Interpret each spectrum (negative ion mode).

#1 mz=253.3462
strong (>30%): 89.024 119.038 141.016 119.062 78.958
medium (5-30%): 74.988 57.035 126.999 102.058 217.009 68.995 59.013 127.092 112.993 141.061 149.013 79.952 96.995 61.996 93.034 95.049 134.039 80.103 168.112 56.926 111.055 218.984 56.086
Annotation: No confident match or formula. The spectrum may be mixed. Elutes at 2.4 min. CE 35.

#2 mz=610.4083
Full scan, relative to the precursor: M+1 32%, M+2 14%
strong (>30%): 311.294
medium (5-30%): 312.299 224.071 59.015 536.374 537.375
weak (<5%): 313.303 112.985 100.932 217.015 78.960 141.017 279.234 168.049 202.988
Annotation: Probably LPC 20:0, C28H58NO7P, as [M+CH3COO]-. (p = 0.77). Elutes at 2.9 min. CE 35.
Peaks: 59.015 = C2H3O2-; 311.294 = C20H39O2-; 536.374 = C27H55NO7P- loss of C3H6O2

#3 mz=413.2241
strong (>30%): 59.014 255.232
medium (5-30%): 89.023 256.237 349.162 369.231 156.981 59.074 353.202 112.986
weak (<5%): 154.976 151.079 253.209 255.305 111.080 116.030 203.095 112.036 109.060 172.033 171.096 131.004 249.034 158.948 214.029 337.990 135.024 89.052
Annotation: Low-mass fragments fit 89.023 C3H5O3-, 59.014 C2H3O2-. Elutes at 3.1 min. CE 35.

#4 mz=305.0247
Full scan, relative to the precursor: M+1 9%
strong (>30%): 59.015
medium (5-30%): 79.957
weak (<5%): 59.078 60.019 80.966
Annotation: Likely salt cluster ion: C8H12O8Na3-. (p = 0.97). Elutes at 1.0 min. CE 35.

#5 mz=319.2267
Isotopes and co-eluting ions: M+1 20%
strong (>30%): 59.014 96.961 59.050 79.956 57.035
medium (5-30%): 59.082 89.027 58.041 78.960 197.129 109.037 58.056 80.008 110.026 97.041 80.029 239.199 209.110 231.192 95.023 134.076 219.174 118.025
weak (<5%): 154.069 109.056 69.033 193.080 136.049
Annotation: Likely formula C20H32O3 ([M-H]-, ion C20H31O3-). (p = 0.71). Elutes at 1.1 min. CE 35.
Peaks: 57.035 = C3H5O-; 59.014 = C2H3O2-; 59.050 = C3H7O-; 69.033 = C4H5O-; 219.174 = C15H23O-; 239.199 = C15H27O2- loss of C5H4O

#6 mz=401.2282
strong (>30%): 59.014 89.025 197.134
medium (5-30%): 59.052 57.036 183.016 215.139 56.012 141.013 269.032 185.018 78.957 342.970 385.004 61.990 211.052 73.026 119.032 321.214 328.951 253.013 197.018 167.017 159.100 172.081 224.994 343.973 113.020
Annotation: Low-mass fragments fit 59.014 C2H3O2-, 57.036 C3H5O-. Elutes at 1.2 min. CE 35.

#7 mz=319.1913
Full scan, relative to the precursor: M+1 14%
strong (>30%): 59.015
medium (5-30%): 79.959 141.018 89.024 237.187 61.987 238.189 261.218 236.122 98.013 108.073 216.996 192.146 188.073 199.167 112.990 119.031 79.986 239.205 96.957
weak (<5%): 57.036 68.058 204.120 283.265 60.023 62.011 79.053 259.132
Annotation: Low-mass fragments fit 89.024 C3H5O3-, 59.015 C2H3O2-. Commonly read as 89.024 (lactate), though other structures fit. Elutes at 1.4 min. CE 35.

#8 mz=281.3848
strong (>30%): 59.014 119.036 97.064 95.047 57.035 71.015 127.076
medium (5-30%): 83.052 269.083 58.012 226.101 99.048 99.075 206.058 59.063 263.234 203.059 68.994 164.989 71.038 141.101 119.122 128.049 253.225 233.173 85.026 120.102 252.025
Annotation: Low-mass fragments fit 71.015 C3H3O2-, 59.014 C2H3O2-, 57.035 C3H5O-. The spectrum may be mixed. Elutes at 3.2 min. CE 35.

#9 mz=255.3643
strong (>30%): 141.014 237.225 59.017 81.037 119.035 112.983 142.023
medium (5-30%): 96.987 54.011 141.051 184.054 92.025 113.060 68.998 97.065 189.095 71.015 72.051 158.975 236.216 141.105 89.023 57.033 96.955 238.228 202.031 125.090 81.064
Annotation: Unknown. The spectrum may be mixed. Elutes at 3.0 min. CE 35.

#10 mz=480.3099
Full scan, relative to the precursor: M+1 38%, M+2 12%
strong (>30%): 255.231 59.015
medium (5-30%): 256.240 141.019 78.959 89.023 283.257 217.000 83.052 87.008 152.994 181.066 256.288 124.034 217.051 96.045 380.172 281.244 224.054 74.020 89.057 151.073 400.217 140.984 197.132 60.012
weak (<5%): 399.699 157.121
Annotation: Best ion formula, uncertain: C23H47NO7P-. (p = 0.58). Elutes at 1.3 min. CE 35.
Candidates for C23H48NO7P [M-H]-, with the chance of each: CCCCCCCCCCCCCCCC(=O)OCC(O)COP(=O)(O)OCCN(C)C: 39%; something else: 61%
Peaks: 59.015 = C2H3O2-; 78.959 = O3P-; 83.052 = C5H7O-; 87.008 = C3H3O3-; 89.023 = C3H5O3-; 96.045 = C5H6NO-; 181.066 = C13H9O-; 255.231 = C16H31O2-

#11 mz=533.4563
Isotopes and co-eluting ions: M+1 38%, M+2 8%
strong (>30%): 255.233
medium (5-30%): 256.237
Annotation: Best ion formula, uncertain: C34H61O4-. (p = 0.81). Elutes at 3.0 min. CE 35.
Peaks: 255.233 = C16H31O2-

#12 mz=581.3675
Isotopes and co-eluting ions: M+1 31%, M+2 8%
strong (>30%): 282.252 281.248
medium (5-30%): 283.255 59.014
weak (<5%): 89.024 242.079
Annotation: Ion formula C28H55NO9P-; adduct and structure open. The selected precursor is its M+1 isotope peak. Elutes at 1.2 min. CE 35.

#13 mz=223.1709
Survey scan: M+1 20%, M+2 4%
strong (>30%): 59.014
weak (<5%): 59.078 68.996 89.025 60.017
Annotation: A weak lead: FA 14:2, C14H24O2, [M-H]-. (p = 0.58). Elutes at 1.2 min. CE 35.
Peaks: 59.014 = C2H3O2-

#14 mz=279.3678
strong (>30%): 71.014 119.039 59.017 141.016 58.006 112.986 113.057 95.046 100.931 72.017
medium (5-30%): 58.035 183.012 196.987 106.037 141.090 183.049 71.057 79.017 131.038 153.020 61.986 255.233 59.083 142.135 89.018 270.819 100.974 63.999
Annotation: Low-mass fragments fit 71.014 C3H3O2-. The spectrum may be mixed. Elutes at 2.8 min. CE 35.

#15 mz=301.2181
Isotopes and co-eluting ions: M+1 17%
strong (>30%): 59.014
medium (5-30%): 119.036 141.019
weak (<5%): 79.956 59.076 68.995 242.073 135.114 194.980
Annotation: Low-mass fragments fit 59.014 C2H3O2-. Tentative formulas, best first: C20H29O2- 0.21. Elutes at 2.4 min. CE 35.

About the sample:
Mass spectrometer: Agilent 6530 QTOF
Sample metadata: run type: pooled QC; method: lipidomics, negative mode, reversed phase C18, Agilent 6530 QTOF; material: Blood (serum); sample source: Serum; chromatography: Reversed phase; Agilent ZORBAX Eclipse Plus C18 (50 x 2.1mm,1.8um)
Data set: A multi-omic census reveals obesity-associated microRNA miR-let-7 as novel instigator of adipose mitochondrial dysfunction and of intergenerational metabolic decline.
Repository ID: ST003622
